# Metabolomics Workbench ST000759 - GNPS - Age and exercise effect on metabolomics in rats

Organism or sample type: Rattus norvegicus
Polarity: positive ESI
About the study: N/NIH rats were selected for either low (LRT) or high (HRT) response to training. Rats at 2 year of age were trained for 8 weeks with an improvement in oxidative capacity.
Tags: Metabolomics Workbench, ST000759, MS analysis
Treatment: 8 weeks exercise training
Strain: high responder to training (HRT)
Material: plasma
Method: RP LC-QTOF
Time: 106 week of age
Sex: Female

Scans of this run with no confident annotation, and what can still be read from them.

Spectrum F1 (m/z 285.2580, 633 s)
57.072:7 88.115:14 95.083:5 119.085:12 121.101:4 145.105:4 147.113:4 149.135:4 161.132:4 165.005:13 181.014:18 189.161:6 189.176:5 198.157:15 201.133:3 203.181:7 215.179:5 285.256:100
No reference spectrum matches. Formula: undetermined. Small ions: 161.132 C12H17+, 121.101 C9H13+, 119.085 C9H11+.

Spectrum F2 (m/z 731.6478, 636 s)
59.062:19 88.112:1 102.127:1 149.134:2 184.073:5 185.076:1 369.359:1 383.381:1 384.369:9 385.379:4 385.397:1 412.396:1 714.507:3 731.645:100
Best ion formula, uncertain: C49H83N2O2+. This ion alone may not settle the call.

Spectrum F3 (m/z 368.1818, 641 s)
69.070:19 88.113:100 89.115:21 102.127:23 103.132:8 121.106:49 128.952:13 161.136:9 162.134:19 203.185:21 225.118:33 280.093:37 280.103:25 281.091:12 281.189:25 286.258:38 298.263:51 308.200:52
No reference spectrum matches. Formula: undetermined. Small ions: 102.127 C6H16N+, 69.070 C5H9+.

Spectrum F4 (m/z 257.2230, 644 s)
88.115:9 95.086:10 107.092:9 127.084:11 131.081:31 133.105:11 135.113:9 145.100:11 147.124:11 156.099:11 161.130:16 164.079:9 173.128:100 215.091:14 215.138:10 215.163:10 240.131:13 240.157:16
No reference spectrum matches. Formula candidates: C14H29N2O2+ (37% of fragment height). Small ions: 131.081 C5H11N2O2+, 95.086 C7H11+.

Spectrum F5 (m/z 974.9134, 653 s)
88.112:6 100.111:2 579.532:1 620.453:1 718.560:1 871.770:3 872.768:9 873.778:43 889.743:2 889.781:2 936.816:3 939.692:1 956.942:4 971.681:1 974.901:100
Best ion formula, uncertain: C62H120NO6+. A better scan would help confirm this.

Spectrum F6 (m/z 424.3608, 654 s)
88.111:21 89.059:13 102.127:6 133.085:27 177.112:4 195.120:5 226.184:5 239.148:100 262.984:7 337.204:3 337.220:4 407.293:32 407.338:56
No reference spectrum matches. Formula: undetermined. Small ions: 102.127 C6H16N+, 89.059 C4H9O2+.

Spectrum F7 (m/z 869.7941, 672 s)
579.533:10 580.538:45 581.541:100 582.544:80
Ion formula C55H106NaO5+; adduct and structure open. This ion alone may not settle the call.

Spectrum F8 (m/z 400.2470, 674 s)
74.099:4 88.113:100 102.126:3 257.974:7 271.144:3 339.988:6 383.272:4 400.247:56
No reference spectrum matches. Formula candidates: C17H39NO7P+ (51% of fragment height). Small ions: 88.113 C5H14N+.
